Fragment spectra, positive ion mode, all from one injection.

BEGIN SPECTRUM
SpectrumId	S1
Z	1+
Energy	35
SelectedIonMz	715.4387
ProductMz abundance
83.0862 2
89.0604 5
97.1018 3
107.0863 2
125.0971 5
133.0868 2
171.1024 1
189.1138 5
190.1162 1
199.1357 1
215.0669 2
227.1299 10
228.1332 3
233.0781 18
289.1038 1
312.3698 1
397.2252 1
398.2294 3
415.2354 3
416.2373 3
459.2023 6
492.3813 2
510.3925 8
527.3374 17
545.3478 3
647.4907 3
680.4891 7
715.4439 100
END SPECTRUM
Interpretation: By mass alone: 171.1024 C9H15O3+, 107.0863 C8H11+, 97.1018 C7H13+, 89.0604 C4H9O2+, 83.0862 C6H11+. The spectrum may be mixed. Observed at 3.3 min.

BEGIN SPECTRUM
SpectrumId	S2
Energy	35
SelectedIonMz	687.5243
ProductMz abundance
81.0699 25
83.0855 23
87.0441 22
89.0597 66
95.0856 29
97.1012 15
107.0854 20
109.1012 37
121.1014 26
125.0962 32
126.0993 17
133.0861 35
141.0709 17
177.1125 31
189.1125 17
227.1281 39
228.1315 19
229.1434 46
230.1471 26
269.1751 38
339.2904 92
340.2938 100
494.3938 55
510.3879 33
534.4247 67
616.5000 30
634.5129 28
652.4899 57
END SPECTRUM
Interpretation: By mass alone: 125.0962 C8H13O+, 121.1014 C9H13+, 109.1012 C8H13+, 107.0854 C8H11+, 97.1012 C7H13+, 95.0856 C7H11+, 89.0597 C4H9O2+, 87.0441 C4H7O2+, 83.0855 C6H11+, 81.0699 C6H9+. The spectrum may be mixed. Observed at 3.4 min.

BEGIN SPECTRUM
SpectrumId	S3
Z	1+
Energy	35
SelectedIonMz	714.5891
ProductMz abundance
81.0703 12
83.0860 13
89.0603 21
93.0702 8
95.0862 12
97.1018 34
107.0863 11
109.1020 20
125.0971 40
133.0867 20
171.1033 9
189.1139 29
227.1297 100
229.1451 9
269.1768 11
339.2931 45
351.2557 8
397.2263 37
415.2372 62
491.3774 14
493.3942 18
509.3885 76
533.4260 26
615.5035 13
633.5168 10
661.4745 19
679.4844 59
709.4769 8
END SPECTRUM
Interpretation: Ion formula probably C41H80NO8+. This ion alone may not settle the call. Observed at 3.4 min.

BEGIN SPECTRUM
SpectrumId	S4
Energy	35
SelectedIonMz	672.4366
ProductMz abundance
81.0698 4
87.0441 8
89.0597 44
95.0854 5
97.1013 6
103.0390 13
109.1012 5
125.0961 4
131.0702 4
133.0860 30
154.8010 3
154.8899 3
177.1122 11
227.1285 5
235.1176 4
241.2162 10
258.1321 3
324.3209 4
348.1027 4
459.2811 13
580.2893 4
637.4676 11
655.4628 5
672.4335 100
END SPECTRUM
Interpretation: Ion formula probably C36H63KN3O6+. This ion alone may not settle the call. Confidence 0.90. Observed at 3.3 min.
Fragment ions: m/z 672.4335 C36H63KN3O6+ (precursor) | m/z 241.2162 C15H29O2+ | m/z 235.1176 C10H19O6+ | m/z 227.1285 C12H19O4+ | m/z 131.0702 C6H11O3+ | m/z 125.0961 C8H13O+ | m/z 109.1012 C8H13+ | m/z 103.0390 C4H7O3+ | m/z 97.1013 C7H13+ | m/z 95.0854 C7H11+ | m/z 87.0441 C4H7O2+ | m/z 81.0698 C6H9+

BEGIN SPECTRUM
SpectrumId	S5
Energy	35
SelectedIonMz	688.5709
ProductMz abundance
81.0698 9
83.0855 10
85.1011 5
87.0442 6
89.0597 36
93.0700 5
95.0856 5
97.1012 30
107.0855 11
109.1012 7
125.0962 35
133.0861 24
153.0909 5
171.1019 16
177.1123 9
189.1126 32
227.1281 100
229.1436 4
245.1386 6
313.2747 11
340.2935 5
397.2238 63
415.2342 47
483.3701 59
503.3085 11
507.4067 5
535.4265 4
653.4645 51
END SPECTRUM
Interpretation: By mass alone: 171.1019 C9H15O3+, 125.0962 C8H13O+, 109.1012 C8H13+, 107.0855 C8H11+, 97.1012 C7H13+, 89.0597 C4H9O2+, 87.0442 C4H7O2+, 85.1011 C6H13+, 83.0855 C6H11+, 81.0698 C6H9+. The spectrum may be mixed. Observed at 3.4 min.

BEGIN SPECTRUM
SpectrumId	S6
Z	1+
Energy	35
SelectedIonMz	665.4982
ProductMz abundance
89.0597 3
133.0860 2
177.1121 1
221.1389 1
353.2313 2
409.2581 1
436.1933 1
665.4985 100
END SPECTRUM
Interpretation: C37H70NaO8+; most likely C37H70O8 as [M+Na]+. No structure assigned. This scan alone may not settle the call. Confidence 0.78. Observed at 3.4 min.

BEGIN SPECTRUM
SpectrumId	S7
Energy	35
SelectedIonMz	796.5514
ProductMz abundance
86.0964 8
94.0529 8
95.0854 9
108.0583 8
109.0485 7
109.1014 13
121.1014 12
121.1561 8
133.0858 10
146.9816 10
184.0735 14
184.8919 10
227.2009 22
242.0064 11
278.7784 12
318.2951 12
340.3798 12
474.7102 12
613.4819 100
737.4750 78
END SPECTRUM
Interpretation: A weak lead: PC 34:2;O, C42H80NO9P, [M+Na]+. This scan alone may not settle the call. Confidence 0.68. Observed at 3.4 min.
Fragment ions: m/z 737.4750 C39H71NaO9P+ (loss of C3H9N) | m/z 227.2009 C14H27O2+ | m/z 146.9816 C2H5NaO4P+ | m/z 121.1014 C9H13+ | m/z 109.1014 C8H13+ | m/z 95.0854 C7H11+ | m/z 86.0964 C5H12N+

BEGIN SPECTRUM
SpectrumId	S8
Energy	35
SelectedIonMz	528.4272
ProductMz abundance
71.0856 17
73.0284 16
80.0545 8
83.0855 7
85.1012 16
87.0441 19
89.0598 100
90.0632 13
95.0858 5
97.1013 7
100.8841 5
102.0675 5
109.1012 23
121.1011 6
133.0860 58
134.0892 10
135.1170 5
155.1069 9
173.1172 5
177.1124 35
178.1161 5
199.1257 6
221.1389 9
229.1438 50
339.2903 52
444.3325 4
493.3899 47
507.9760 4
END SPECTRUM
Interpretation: Ion formula probably C30H58NO6+. The spectrum may be mixed. Observed at 3.4 min.
Fragment ions: m/z 493.3899 C30H53O5+ (loss of H2O + NH3) | m/z 444.3325 C24H46NO6+ (loss of C6H12) | m/z 339.2903 C21H39O3+ (loss of C9H19NO3) | m/z 229.1438 C12H21O4+ | m/z 173.1172 C9H17O3+ | m/z 155.1069 C9H15O2+ | m/z 135.1170 C10H15+ | m/z 121.1011 C9H13+ | m/z 109.1012 C8H13+ | m/z 97.1013 C7H13+ | m/z 95.0858 C7H11+ | m/z 87.0441 C4H7O2+ | m/z 85.1012 C6H13+ | m/z 83.0855 C6H11+ | m/z 73.0284 C3H5O2+ | m/z 71.0856 C5H11+

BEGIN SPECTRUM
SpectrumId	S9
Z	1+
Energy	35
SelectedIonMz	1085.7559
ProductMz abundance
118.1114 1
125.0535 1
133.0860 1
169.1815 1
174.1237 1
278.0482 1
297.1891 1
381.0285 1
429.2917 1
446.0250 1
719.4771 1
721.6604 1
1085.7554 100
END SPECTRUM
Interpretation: Ion formula probably C54H110NaO19+. This ion alone may not settle the call. Observed at 3.4 min.

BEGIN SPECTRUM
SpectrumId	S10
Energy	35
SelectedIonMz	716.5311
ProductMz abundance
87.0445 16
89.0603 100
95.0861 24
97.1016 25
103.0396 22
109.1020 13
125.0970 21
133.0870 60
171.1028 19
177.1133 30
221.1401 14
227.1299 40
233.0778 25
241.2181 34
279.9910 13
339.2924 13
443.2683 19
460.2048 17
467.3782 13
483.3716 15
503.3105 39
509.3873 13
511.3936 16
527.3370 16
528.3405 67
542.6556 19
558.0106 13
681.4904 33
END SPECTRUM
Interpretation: By mass alone: 103.0396 C4H7O3+, 97.1016 C7H13+, 95.0861 C7H11+, 89.0603 C4H9O2+, 87.0445 C4H7O2+. The spectrum may be mixed. Observed at 3.3 min.

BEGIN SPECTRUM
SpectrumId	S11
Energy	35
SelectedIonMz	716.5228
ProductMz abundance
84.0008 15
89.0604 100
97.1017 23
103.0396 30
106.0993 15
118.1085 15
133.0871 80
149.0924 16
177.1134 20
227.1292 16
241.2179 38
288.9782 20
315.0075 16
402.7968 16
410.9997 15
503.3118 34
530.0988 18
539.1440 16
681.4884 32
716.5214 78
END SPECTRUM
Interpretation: Ion formula probably C39H75NO8P+. The call may need more than this one scan. Observed at 3.4 min.

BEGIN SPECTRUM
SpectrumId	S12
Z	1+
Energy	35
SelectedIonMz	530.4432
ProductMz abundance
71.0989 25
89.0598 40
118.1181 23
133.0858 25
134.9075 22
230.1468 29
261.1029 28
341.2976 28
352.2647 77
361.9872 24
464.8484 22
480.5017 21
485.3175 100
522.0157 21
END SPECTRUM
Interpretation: Ion formula probably C30H60NO6+. This scan alone may not settle the call. Some main peaks are unassigned, so the spectrum may be mixed. Observed at 3.4 min.

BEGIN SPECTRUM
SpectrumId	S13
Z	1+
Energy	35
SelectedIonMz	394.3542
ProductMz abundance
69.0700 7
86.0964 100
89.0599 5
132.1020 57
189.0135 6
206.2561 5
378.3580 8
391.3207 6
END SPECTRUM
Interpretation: By mass alone: 132.1020 C6H14NO2+, 89.0599 C4H9O2+, 86.0964 C5H12N+, 69.0700 C5H9+. Observed at 3.4 min.

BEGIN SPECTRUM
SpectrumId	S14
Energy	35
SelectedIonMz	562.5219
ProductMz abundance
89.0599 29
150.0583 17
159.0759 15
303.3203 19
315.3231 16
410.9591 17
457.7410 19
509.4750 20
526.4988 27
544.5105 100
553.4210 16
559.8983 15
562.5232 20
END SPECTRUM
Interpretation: Ion formula probably C36H68NO3+. This scan alone may not settle the call. Confidence 0.81. The spectrum may be mixed. Observed at 3.4 min.
Structure candidates for C36H67NO3 [M+H]+, most likely first: 0.16 CCCCCCCCCCCCNCCCC(C)C1CCC2C3C(O)CC4CC(O)CCC4(C)C3CC(O)C12C | 0.84 not listed
Fragment ions: m/z 562.5232 C36H68NO3+ (precursor) | m/z 544.5105 C36H66NO2+ (loss of H2O) | m/z 526.4988 C36H64NO+ (loss of 2 H2O)

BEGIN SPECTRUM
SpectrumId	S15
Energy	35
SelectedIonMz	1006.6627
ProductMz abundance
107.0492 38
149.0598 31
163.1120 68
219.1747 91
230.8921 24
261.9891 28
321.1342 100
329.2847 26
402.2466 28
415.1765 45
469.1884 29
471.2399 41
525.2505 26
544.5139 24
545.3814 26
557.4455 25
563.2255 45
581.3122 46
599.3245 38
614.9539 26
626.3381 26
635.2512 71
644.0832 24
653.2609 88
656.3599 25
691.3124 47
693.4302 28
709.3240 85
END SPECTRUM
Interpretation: By mass alone: 163.1120 C11H15O+, 107.0492 C7H7O+. Observed at 3.4 min.

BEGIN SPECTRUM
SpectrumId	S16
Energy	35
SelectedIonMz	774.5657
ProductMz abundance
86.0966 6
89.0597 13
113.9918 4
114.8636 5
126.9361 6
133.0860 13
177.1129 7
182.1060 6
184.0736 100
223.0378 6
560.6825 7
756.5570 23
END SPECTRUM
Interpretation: Likely the lipid PC 34:2;O (C42H80NO9P, [M+H]+). Confidence 0.79. Observed at 3.4 min.
Fragment ions: m/z 756.5570 C42H79NO8P+ (loss of H2O) | m/z 184.0736 C5H15NO4P+ | m/z 86.0966 C5H12N+

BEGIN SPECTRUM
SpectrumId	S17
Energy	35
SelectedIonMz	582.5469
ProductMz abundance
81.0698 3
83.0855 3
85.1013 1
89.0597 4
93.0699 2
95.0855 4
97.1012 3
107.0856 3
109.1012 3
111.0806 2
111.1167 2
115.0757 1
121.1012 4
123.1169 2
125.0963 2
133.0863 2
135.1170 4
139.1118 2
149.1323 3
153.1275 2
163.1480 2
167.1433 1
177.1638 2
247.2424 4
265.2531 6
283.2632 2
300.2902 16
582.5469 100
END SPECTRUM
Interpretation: Ion formula probably C36H72NO4+. Confidence 0.78. Observed at 3.3 min.
Fragment ions: m/z 582.5469 C36H72NO4+ (precursor) | m/z 300.2902 C18H38NO2+ | m/z 283.2632 C18H35O2+ | m/z 265.2531 C18H33O+ | m/z 247.2424 C18H31+ | m/z 177.1638 C13H21+ | m/z 167.1433 C11H19O+ | m/z 163.1480 C12H19+ | m/z 153.1275 C10H17O+ | m/z 149.1323 C11H17+ | m/z 139.1118 C9H15O+ | m/z 135.1170 C10H15+ | m/z 125.0963 C8H13O+ | m/z 123.1169 C9H15+ | m/z 121.1012 C9H13+ | m/z 115.0757 C6H11O2+ | m/z 111.1167 C8H15+ | m/z 111.0806 C7H11O+ | m/z 109.1012 C8H13+ | m/z 107.0856 C8H11+ | m/z 97.1012 C7H13+ | m/z 95.0855 C7H11+ | m/z 93.0699 C7H9+ | m/z 85.1013 C6H13+ | m/z 83.0855 C6H11+ | m/z 81.0698 C6H9+

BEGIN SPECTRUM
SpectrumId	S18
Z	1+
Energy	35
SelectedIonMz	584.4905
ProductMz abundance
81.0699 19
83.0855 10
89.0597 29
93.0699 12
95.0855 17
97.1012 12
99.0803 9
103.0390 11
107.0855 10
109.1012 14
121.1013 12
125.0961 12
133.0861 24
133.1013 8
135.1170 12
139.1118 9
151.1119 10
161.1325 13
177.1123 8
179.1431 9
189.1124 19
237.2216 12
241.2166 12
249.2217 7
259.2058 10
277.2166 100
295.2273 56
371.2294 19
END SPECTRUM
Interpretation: Ion formula probably C34H66NO6+. Confidence 0.54. Observed at 3.3 min.
Fragment ions: m/z 295.2273 C18H31O3+ | m/z 277.2166 C18H29O2+ | m/z 259.2058 C18H27O+ | m/z 249.2217 C17H29O+ | m/z 241.2166 C15H29O2+ | m/z 237.2216 C16H29O+ | m/z 189.1124 C9H17O4+ | m/z 179.1431 C12H19O+ | m/z 161.1325 C12H17+ | m/z 151.1119 C10H15O+ | m/z 139.1118 C9H15O+ | m/z 135.1170 C10H15+ | m/z 125.0961 C8H13O+ | m/z 121.1013 C9H13+ | m/z 109.1012 C8H13+ | m/z 107.0855 C8H11+ | m/z 103.0390 C4H7O3+ | m/z 99.0803 C6H11O+ | m/z 97.1012 C7H13+ | m/z 95.0855 C7H11+ | m/z 93.0699 C7H9+ | m/z 83.0855 C6H11+ | m/z 81.0699 C6H9+

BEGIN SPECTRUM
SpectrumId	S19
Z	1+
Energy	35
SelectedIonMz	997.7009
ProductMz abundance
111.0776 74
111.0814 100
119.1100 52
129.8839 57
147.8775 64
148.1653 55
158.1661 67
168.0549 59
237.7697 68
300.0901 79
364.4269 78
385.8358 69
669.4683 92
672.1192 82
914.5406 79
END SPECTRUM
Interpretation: The ion is C50H102NaO17+. This ion alone may not settle the call. Some main peaks are unassigned, so the spectrum may be mixed. Observed at 3.4 min.

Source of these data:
MS platform: Obitrap ID-X Tribrid
Study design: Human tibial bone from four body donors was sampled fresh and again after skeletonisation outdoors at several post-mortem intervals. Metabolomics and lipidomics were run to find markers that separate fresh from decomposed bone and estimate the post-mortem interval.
Method: reversed-phase C18, positive ESI, lipidomics
Run type: pooled QC
Sample: material: Bone
Title: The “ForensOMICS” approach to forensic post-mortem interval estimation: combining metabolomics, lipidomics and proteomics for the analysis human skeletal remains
